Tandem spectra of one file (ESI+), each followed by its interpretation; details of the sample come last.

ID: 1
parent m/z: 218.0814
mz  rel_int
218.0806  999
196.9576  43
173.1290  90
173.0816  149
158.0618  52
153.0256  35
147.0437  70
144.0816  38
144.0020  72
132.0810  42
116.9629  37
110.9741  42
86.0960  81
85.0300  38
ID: Composition C12H12NO3+; not identified further. This scan alone may not settle the call. tR 41 s.

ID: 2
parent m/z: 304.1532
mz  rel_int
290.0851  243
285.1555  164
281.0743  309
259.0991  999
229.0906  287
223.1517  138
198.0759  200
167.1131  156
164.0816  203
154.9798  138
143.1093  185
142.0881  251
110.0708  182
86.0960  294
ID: Low-mass fragments fit 110.0708 C5H8N3+, 86.0960 C5H12N+. Often a marker: 110.0708 (histidine immonium), 86.0960 (leucine or isoleucine immonium); isomers are possible. tR 45 s.

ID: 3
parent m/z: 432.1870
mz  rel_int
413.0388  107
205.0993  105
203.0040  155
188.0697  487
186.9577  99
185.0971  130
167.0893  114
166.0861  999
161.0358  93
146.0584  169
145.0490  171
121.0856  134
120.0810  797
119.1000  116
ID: Best ion formula, uncertain: C19H30NO10+. Confidence 0.58. tR 39 s.
Peak formulas, by exact mass: 120.0810 C8H10N+; 145.0490 C6H9O4+; 166.0861 C9H12NO2+; 185.0971 C13H13O+; 203.0040 C3H7O10+

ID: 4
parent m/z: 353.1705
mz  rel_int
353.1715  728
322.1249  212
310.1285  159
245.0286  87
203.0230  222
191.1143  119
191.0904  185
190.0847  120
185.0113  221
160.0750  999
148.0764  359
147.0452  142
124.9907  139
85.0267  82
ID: Best ion formula, uncertain: C17H25N2O6+. This scan alone may not settle the call. Confidence 0.73. tR 34 s.
Peak formulas, by exact mass: 148.0764 C9H10NO+; 160.0750 C10H10NO+; 310.1285 C15H20NO6+ (loss of C2H5N); 353.1715 C17H25N2O6+ precursor

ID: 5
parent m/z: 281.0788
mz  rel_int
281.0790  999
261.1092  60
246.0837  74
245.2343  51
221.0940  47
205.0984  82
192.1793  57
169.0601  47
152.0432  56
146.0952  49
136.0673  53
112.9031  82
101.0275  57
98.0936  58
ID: Best ion formula, uncertain: C15H14NaO4+. This scan alone may not settle the call. tR 59 s.

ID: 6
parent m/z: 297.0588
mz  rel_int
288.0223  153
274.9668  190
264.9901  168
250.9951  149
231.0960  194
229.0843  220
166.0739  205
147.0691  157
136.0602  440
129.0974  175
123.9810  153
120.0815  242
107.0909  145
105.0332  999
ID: Unassigned. tR 50 s.

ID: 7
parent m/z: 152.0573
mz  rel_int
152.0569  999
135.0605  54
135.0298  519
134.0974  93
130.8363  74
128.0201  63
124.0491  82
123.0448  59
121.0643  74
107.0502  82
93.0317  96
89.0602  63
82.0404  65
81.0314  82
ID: Best ion formula, uncertain: C5H6N5O+. This scan alone may not settle the call. Confidence 0.86. tR 36 s.
Peak formulas, by exact mass: 81.0314 C3H3N3+•; 82.0404 C3H4N3+ (loss of C2H2N2O); 93.0317 C4H3N3+•; 135.0298 C5H3N4O+ (loss of NH3); 152.0569 C5H6N5O+ precursor

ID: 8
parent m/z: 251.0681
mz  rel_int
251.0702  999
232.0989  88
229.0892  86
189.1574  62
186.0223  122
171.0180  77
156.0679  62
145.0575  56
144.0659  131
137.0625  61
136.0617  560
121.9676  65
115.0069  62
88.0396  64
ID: Low-mass fragments fit 144.0659 C6H10NO3+, 88.0396 C3H6NO2+. tR 23 s.

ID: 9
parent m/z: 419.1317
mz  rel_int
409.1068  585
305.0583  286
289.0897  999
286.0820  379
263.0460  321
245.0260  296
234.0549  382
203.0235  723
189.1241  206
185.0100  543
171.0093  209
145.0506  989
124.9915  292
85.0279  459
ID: Low-mass fragments fit 145.0506 C7H5N4+, 85.0279 C4H5O2+. tR 37 s.

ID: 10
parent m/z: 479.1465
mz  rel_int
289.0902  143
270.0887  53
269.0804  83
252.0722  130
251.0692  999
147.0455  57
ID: Composition C28H24NaO6+; not identified further. tR 32 s.

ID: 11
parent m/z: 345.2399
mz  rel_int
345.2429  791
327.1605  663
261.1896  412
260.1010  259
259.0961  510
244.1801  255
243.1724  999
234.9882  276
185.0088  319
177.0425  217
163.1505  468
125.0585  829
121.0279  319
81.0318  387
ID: Unassigned. tR 31 s.

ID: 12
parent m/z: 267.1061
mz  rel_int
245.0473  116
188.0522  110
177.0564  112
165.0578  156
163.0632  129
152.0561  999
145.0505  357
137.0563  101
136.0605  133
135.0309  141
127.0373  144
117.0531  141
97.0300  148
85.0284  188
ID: Low-mass fragments fit 85.0284 C4H5O2+. tR 40 s.

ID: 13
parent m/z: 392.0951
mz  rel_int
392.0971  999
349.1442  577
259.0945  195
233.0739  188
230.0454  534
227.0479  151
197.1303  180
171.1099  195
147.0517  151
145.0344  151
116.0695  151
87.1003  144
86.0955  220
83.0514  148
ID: Best ion formula, uncertain: C16H19NNaO9+. This scan alone may not settle the call. tR 61 s.

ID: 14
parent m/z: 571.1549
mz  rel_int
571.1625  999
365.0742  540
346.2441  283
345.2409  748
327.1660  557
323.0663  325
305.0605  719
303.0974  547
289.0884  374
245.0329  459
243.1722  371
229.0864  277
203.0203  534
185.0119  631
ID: No annotation. tR 35 s.

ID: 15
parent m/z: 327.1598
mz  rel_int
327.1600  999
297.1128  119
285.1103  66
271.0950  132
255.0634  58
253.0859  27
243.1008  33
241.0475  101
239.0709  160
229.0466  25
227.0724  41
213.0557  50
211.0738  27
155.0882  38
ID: Composition C20H23O4+; not identified further. This scan alone may not settle the call. tR 59 s.

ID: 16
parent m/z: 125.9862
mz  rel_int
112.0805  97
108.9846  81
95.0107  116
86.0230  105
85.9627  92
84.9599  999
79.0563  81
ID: Likely inorganic or metal-containing ion. This scan alone may not settle the call. Confidence 0.77. tR 56 s.

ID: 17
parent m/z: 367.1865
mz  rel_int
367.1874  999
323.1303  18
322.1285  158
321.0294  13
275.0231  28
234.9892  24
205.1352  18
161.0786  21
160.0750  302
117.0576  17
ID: Likely formula C18H26N2O6 ([M+H]+, ion C18H27N2O6+). This scan alone may not settle the call. Confidence 0.74. tR 39 s.
Candidates for C18H26N2O6 [M+H]+, with the chance of each: CN(C)CCc1c[nH]c2ccc(OC3OC(CO)C(O)C(O)C3O)cc12 0.12; CN(C)CCc1c[nH]c2cccc(OC3(CO)OC(CO)C(O)C3O)c12 0.03; not listed 0.85
Peak formulas, by exact mass: 160.0750 C10H10NO+; 322.1285 C16H20NO6+ (loss of C2H7N); 367.1874 C18H27N2O6+ precursor

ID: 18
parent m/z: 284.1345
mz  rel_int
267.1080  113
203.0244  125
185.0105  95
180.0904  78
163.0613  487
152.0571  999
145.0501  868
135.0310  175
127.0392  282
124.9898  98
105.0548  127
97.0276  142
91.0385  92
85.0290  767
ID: Likely formula C10H18O8 ([M+NH4]+, ion C10H22NO8+). This ion alone may not settle the call. Confidence 0.83. tR 36 s.
Peak formulas, by exact mass: 85.0290 C4H5O2+; 91.0385 C3H7O3+; 97.0276 C5H5O2+; 105.0548 C4H9O3+; 127.0392 C6H7O3+; 145.0501 C6H9O4+; 267.1080 C10H19O8+ (loss of NH3)

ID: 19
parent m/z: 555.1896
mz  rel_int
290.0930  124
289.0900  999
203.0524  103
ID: Best ion formula, uncertain: C20H36NaO16+. Confidence 0.78. tR 37 s.
Peak formulas, by exact mass: 203.0524 C6H12NaO6+; 289.0900 C10H18NaO8+

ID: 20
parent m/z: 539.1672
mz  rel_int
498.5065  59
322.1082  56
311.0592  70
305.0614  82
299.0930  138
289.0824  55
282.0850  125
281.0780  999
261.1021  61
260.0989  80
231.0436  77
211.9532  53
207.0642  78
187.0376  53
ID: Composition C30H28NaO8+; not identified further. This scan alone may not settle the call. Confidence 0.97. tR 39 s.
Peak formulas, by exact mass: 187.0376 C9H8NaO3+; 281.0780 C15H14NaO4+

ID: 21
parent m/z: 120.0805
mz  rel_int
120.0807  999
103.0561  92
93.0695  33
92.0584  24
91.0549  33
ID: Best ion formula, uncertain: C8H10N+. This scan alone may not settle the call. tR 28 s.

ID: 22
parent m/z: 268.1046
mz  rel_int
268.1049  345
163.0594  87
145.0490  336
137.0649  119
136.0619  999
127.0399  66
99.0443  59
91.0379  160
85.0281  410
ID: [M+H]+ of C10H13N5O4; best candidate, uncertain: Adenosine, Nc1ncnc2c1ncn2C1OC(CO)C(O)C1O. Confidence 0.50. tR 26 s.
Candidates for C10H13N5O4 [M+H]+, with the chance of each: Adenosine, Nc1ncnc2c1ncn2C1OC(CO)C(O)C1O 0.50; not listed 0.50
Peak formulas, by exact mass: 85.0281 C4H5O2+; 99.0443 C5H7O2+; 127.0399 C6H7O3+; 136.0619 C5H6N5+; 145.0490 C6H9O4+; 268.1049 C10H14N5O4+ precursor

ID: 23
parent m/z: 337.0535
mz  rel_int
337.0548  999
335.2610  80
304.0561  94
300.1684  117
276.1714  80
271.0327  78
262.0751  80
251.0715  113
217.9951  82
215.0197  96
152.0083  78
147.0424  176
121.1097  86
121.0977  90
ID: Best ion formula, uncertain: C13H14NaO9+. This scan alone may not settle the call. tR 60 s.

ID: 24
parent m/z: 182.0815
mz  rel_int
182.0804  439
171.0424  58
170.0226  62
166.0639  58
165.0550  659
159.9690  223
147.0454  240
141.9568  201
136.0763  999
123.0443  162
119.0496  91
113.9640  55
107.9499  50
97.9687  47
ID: Tyrosine, NC(Cc1ccc(O)cc1)C(=O)O; C9H11NO3, [M+H]+. No standard was run. Likely class: Carboxylic acids and derivatives. This scan alone may not settle the call. Confidence 0.91. tR 28 s.
Candidates for C9H11NO3 [M+H]+, with the chance of each: Tyrosine, NC(Cc1ccc(O)cc1)C(=O)O 0.91; not listed 0.09
Peak formulas, by exact mass: 119.0496 C8H7O+ (loss of CH5NO2); 123.0443 C7H7O2+ (loss of C2H5NO); 136.0763 C8H10NO+ tyrosine immonium; 165.0550 C9H9O3+ (loss of NH3); 182.0804 C9H12NO3+ precursor

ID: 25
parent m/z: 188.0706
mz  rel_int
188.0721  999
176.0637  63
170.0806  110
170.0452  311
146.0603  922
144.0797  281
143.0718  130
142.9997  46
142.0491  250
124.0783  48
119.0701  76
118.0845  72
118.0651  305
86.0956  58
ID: Composition C11H10NO2+; not identified further. This scan alone may not settle the call. Confidence 0.98. tR 21 s.
Peak formulas, by exact mass: 118.0651 C8H8N+ (loss of C3H2O2); 146.0603 C9H8NO+ (loss of C2H2O); 188.0721 C11H10NO2+ precursor

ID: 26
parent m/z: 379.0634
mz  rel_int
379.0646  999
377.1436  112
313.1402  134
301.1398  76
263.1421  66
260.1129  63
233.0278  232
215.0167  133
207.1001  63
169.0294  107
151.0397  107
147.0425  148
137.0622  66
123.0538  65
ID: Best ion formula, uncertain: C15H16NaO10+. This scan alone may not settle the call. tR 50 s.

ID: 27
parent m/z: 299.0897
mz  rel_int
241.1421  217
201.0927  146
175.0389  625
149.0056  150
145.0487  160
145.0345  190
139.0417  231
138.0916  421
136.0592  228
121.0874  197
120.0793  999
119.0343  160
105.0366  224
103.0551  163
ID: Low-mass fragments fit 138.0916 C8H12NO+, 119.0343 C4H7O4+. tR 46 s.

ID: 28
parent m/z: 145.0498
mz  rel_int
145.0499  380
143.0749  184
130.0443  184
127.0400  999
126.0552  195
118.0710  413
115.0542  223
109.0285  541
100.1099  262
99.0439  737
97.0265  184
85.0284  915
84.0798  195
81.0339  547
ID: Mass differences fit H2O to 127.0400, CH2O2 to 99.0439, C2H4O2 to 85.0284, CH2O2 + H2O to 81.0339. Low-mass fragments fit 99.0439 C5H7O2+, 85.0284 C4H5O2+, 81.0339 C5H5O+. tR 32 s.

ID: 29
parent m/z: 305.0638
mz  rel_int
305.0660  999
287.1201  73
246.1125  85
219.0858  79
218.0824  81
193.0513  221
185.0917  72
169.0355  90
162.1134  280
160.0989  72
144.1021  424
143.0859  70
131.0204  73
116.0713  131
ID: Low-mass fragments fit 144.1021 C7H14NO2+. tR 16 s.

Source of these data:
Species: Citrus sinensis
Mass spectrometer: maXis 4G
Preparation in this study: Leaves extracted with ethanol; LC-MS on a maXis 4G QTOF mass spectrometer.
Sample metadata: material: leaf; extract: ethanol; method: maXis 4G LC-MS
Project: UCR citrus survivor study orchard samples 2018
